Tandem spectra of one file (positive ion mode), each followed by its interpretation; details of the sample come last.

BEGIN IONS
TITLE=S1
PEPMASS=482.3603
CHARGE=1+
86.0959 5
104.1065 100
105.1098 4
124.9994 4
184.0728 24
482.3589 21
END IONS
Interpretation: Probably LPC O-16:0, C24H52NO6P, as [M+H]+. Estimated probability 0.84. RT 9.5 min.
Assigned peaks: 86.0959: C5H12N+ | 104.1065: C5H14NO+ | 124.9994: C2H6O4P+ | 184.0728: C5H15NO4P+ | 482.3589: C24H53NO6P+ (precursor)

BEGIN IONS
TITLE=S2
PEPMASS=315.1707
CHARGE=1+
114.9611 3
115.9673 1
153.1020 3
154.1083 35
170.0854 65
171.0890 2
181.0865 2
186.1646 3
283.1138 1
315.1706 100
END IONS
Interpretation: By mass alone: 154.1083 C6H12N5+, 153.1020 C8H13N2O+. RT 9.3 min.

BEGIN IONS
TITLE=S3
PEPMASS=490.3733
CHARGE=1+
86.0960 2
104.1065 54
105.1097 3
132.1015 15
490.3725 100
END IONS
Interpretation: [M+H]+ of C26H51NO7; probably LDGCC 16:0, CCCCCCCCCCCCCCCC(=O)OCC(O)COC(OCC[N+](C)(C)C)C(=O)[O-] or a near isomer. Estimated probability 0.84. RT 9.2 min.
Assigned peaks: 104.1065: C5H14NO+ | 132.1015: C6H14NO2+ | 490.3725: C26H52NO7+ (precursor)
Candidates for C26H51NO7 [M+H]+, with the chance of each: LDGCC 16:0, CCCCCCCCCCCCCCCC(=O)OCC(O)COC(OCC[N+](C)(C)C)C(=O)[O-] (0.84) | not listed (0.16)

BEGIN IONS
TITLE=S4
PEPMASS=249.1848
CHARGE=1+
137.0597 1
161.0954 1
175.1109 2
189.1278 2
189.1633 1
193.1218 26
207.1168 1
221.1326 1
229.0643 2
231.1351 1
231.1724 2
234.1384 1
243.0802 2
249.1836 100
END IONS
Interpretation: Ion formula C16H25O2+; adduct and structure open. This scan alone may not settle the call. Estimated probability 0.97. RT 9.4 min.
Assigned peaks: 137.0597: C8H9O2+ (loss of C8H16) | 175.1109: C12H15O+ (loss of C4H10O) | 189.1633: C14H21+ (loss of C2H4O2) | 193.1218: C12H17O2+ (loss of C4H8) | 231.1724: C16H23O+ (loss of H2O) | 249.1836: C16H25O2+ (precursor)

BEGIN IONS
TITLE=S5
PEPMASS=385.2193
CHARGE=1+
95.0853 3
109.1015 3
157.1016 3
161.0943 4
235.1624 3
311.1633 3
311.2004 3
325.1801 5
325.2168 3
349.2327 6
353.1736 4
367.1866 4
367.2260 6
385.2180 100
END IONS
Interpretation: Ion formula probably C18H34NaO7+. This ion alone may not settle the call. RT 9.4 min.

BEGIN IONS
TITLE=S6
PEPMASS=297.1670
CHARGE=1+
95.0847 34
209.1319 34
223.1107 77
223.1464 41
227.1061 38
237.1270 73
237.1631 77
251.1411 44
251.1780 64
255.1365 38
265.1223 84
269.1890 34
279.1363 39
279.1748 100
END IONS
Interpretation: By mass alone: 95.0847 C7H11+. RT 9.4 min.

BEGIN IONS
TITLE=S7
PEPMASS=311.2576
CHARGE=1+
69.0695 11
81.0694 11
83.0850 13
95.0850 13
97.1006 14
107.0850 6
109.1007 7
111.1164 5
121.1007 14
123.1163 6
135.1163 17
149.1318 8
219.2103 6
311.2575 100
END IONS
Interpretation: Ion C19H35O3+, likely [M+H-H2O]+ of C19H36O4; structure open. Estimated probability 0.88. RT 9.2 min.
Assigned peaks: 69.0695: C5H9+ | 81.0694: C6H9+ | 83.0850: C6H11+ | 95.0850: C7H11+ | 97.1006: C7H13+ | 107.0850: C8H11+ | 109.1007: C8H13+ | 111.1164: C8H15+ | 121.1007: C9H13+ (loss of C10H22O3) | 123.1163: C9H15+ (loss of C10H20O3) | 135.1163: C10H15+ (loss of C9H20O3) | 149.1318: C11H17+ (loss of C8H18O3) | 219.2103: C16H27+ (loss of C3H8O3) | 311.2575: C19H35O3+ (precursor)

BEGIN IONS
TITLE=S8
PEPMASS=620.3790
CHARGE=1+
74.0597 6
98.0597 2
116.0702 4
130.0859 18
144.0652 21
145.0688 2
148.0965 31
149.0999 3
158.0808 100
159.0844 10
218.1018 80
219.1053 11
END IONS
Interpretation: By mass alone: 158.0808 C7H12NO3+, 148.0965 C6H14NO3+, 144.0652 C6H10NO3+, 130.0859 C6H12NO2+, 74.0597 C3H8NO+. RT 9.2 min.

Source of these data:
Source given for the study: environmental samples
Mass spectrometer: LTQ Orbitrap Elite
Run details: setting: pier ocean water; site: Imperial Beach; latitude and longitude as deposited: 32.58 N, 117.14 W; method: LC-MS/MS positive mode, LTQ Orbitrap Elite; material: seawater or river water; extract: PPL solid-phase extraction
Title: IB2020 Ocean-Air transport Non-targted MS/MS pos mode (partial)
